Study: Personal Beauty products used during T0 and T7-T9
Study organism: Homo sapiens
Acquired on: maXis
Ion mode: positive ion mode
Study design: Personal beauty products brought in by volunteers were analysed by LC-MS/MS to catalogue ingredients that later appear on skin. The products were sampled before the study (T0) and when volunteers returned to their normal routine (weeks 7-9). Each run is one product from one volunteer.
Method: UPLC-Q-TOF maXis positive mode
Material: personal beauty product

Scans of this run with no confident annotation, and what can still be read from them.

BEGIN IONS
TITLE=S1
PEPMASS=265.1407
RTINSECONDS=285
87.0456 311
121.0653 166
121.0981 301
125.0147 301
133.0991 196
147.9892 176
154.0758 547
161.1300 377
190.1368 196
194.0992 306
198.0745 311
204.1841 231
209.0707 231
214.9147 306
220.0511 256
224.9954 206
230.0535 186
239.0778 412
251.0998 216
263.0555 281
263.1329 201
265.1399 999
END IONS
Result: Mass differences fit C5H8O4 to 133.0991. Formula: undetermined. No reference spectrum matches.

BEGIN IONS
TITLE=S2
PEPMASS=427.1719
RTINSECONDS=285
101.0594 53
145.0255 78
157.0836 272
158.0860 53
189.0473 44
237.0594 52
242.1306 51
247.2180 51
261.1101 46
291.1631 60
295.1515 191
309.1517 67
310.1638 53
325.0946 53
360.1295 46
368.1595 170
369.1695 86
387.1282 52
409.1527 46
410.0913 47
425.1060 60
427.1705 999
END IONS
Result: Best ion formula, uncertain: C22H28NaO7+. This ion alone may not settle the call.

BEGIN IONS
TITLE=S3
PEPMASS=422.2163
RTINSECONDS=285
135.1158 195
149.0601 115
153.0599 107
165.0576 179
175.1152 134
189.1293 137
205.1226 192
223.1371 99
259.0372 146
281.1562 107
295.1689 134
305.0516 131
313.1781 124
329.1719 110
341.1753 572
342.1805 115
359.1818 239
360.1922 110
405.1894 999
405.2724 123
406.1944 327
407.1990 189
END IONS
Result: Mass differences fit NH3 to 405.1894. Best ion formula, uncertain: C22H32NO7+.

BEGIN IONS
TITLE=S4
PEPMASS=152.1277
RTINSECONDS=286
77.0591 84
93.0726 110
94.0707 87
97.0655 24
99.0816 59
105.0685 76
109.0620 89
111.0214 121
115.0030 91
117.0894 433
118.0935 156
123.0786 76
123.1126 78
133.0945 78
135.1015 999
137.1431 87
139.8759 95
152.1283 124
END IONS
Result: Mass differences fit NH3 to 135.1015, H2O + NH3 to 117.0894. C6H18NO3+; most likely C6H14O3 as [M+NH4]+. No structure assigned. A better scan would help confirm this.
Possible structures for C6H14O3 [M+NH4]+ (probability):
1,1'-oxydi-2-propanol, CC(O)COCC(C)O, p=12%
poly(propylene glycol) macromolecule, CC(O)COC(C)CO, p=9%
3-(3-hydroxypropoxy)propan-1-ol, OCCCOCCCO, p=5%
something else, p=74%

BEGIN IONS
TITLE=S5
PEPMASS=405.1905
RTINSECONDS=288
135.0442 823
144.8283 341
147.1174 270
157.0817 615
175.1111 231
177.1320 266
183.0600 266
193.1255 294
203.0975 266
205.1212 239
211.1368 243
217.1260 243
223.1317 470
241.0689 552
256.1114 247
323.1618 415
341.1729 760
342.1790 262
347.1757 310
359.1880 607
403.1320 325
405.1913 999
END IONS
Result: Mass differences fit CH2O2 + H2O to 341.1729. Best ion formula, uncertain: C22H29O7+.

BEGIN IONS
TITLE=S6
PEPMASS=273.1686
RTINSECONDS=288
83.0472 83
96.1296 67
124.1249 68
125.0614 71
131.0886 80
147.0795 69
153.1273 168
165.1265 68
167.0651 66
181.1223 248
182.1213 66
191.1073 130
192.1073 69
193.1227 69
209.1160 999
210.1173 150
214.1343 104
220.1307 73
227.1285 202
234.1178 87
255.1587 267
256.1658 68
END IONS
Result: Mass differences fit H2O to 255.1587. C14H25O5+; most likely C14H24O5 as [M+H]+. No structure assigned. A better scan would help confirm this.

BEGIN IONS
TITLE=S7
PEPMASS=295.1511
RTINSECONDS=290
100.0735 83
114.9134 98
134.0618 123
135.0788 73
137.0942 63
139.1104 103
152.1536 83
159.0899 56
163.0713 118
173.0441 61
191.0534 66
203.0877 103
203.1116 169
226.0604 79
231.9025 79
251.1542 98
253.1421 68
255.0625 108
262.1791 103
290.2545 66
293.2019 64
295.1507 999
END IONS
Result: Best ion formula, uncertain: C14H24NaO5+. This ion alone may not settle the call.

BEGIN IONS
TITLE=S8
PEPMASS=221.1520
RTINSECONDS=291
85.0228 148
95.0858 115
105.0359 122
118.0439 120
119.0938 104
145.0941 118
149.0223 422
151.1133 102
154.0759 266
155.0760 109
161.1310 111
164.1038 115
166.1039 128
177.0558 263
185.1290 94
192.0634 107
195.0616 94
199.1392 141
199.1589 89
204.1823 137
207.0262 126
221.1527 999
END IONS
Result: Mass differences fit C2H4O2 to 161.1310. Best ion formula, uncertain: C12H22NaO2+. This ion alone may not settle the call. Much of the strong signal is not assigned to this ion.

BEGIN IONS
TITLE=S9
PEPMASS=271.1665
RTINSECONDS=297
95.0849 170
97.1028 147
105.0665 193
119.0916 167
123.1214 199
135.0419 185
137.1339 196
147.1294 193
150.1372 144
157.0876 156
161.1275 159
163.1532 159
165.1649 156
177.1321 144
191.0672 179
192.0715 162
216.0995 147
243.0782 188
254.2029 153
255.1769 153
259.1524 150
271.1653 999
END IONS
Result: Ion formula C16H24NaO2+; adduct and structure open. This ion alone may not settle the call. Much of the strong signal is not assigned to this ion.

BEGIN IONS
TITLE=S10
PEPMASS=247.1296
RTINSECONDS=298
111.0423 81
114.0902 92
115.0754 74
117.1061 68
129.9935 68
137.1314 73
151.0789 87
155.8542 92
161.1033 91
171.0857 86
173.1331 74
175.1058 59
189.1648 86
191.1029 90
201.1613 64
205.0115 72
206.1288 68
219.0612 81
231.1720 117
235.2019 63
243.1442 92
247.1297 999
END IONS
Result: Ion formula C13H20NaO3+; adduct and structure open. This ion alone may not settle the call.

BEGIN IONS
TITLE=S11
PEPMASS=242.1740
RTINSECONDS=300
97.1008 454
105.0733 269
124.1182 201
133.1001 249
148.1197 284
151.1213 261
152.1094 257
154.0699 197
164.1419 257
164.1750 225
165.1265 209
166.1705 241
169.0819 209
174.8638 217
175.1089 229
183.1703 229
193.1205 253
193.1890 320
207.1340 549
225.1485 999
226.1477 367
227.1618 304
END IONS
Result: Mass differences fit NH3 to 225.1485. Best ion formula, uncertain: C13H24NO3+. Much of the strong signal is not assigned to this ion.

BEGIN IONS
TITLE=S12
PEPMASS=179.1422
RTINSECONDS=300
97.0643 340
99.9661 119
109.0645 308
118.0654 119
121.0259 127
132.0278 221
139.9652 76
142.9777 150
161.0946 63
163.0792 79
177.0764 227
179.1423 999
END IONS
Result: Best ion formula, uncertain: C12H19O+. This ion alone may not settle the call.

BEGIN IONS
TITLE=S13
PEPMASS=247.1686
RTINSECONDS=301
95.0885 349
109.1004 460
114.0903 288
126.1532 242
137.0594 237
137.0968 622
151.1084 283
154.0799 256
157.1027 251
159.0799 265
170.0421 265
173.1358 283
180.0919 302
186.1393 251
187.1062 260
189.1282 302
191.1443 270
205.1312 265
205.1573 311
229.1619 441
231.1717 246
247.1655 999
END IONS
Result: Mass differences fit C2H2O to 205.1573. Small ions: 137.0968 C9H13O+. Formula: undetermined. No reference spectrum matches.

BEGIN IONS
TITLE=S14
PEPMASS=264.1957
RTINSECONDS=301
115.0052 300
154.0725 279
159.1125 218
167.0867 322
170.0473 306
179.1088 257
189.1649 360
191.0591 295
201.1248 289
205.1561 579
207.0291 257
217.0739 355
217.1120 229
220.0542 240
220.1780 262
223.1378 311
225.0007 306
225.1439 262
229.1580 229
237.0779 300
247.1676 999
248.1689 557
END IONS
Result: Mass differences fit NH3 to 247.1676, H2O + NH3 to 229.1580, C2H5NO2 to 189.1649. Best ion formula, uncertain: C16H26NO2+. Much of the strong signal is not assigned to this ion.

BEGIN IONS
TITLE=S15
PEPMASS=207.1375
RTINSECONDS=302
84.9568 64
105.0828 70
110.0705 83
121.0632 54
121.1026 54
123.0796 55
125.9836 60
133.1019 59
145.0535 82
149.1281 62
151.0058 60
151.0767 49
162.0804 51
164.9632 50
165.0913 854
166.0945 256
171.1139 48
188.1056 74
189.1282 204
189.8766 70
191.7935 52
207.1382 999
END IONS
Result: Mass differences fit C3H6 to 165.0913. Best ion formula, uncertain: C13H19O2+.
Possible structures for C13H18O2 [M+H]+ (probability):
2,2,4,6,7-pentamethyl-3H-1-benzofuran-5-ol, Cc1c(C)c2c(c(C)c1O)CC(C)(C)O2, p=19%
2,5,7,8-tetramethyl-3,4-dihydro-2H-chromen-6-ol, Cc1c(C)c2c(c(C)c1O)CCC(C)O2, p=5%
something else, p=76%

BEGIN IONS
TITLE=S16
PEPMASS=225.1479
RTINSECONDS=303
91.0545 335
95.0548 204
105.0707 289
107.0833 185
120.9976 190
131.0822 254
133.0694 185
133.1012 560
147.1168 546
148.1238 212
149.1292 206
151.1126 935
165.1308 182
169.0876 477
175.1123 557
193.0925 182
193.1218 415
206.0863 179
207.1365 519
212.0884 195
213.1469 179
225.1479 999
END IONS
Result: Mass differences fit H2O to 207.1365, CH4O to 193.1218. Ion formula C13H21O3+; adduct and structure open.

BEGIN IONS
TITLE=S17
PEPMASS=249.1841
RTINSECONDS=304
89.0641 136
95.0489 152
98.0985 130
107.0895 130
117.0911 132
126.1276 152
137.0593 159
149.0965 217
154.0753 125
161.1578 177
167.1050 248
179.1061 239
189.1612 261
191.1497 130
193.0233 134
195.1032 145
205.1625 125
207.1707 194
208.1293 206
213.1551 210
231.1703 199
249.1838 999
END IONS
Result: Mass differences fit C2H4O2 to 189.1612. Best ion formula, uncertain: C16H25O2+. A better scan would help confirm this. Much of the strong signal is not assigned to this ion.

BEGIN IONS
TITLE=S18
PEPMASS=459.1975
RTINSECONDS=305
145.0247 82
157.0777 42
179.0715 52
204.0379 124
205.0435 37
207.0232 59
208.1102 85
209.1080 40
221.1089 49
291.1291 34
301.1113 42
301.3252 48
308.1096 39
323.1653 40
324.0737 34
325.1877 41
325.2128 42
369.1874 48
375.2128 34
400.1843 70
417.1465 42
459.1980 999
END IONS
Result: Candidate ion formulas, none certain: C20H31N2O10+ (86% of fragment height). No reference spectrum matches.

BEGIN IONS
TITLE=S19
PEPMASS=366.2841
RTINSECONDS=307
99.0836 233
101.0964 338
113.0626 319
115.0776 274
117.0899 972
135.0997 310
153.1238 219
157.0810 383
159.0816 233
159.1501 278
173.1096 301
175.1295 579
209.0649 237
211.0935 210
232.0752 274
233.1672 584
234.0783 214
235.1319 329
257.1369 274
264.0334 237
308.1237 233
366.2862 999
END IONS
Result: Small ions: 159.1501 C8H19N2O+. Formula: undetermined. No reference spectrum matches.

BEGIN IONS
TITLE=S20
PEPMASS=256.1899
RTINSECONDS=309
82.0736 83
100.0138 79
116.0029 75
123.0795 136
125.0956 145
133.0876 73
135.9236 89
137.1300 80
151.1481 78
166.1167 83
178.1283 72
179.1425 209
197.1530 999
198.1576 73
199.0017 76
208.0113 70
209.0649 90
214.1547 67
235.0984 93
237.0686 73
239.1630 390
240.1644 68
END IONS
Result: Mass differences fit NH3 to 239.1630. Best ion formula, uncertain: C14H26NO3+.

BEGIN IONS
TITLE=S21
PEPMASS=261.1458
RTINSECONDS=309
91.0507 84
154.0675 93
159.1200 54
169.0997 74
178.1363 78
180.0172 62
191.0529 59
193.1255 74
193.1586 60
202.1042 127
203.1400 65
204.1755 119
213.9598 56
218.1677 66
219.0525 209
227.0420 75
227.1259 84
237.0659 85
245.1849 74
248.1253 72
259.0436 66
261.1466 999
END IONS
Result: Best ion formula, uncertain: C14H22NaO3+. This ion alone may not settle the call.

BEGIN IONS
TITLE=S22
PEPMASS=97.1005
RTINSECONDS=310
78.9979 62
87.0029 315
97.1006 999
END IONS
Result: Best ion formula, uncertain: C7H13+. Possibly formed in the source.
